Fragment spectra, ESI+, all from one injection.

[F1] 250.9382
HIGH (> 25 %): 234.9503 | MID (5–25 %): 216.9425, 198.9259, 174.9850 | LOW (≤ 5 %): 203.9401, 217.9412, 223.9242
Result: Reads as inorganic or metal-containing ion. Retention time: 144 s.

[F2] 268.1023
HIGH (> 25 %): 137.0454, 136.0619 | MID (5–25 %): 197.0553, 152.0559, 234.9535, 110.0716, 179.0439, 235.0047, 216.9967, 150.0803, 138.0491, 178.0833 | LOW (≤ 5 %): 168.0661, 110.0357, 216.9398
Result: Best ion formula, uncertain: C10H14N5O4+. This scan alone may not settle the call. Retention time: 31 s.
Annotated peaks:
  197.0553: C8H9N2O4+
  168.0661: C8H10NO3+
  152.0559: C5H6N5O+
  137.0454: C5H5N4O+
  136.0619: C5H6N5+
  110.0716: C5H8N3+

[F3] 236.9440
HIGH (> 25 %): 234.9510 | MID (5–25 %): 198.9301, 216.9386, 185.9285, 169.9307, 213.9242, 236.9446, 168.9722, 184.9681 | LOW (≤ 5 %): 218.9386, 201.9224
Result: Reads as inorganic or metal-containing ion. Retention time: 128 s.

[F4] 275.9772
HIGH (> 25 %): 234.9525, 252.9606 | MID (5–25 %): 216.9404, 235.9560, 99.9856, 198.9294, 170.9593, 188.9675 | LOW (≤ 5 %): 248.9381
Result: Reads as inorganic or metal-containing ion. Retention time: 276 s.

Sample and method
Organism or sample type: Mus musculus
Acquired on: maXis
Study design: Mouse samples analysed by C18 reversed-phase LC-MS/MS in 96-well plate format as part of a SEED project.
Preparation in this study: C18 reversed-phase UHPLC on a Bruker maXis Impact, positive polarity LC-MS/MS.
Method: C18 reversed-phase UHPLC, positive mode, maXis Impact
Study: SEED - select analysis files
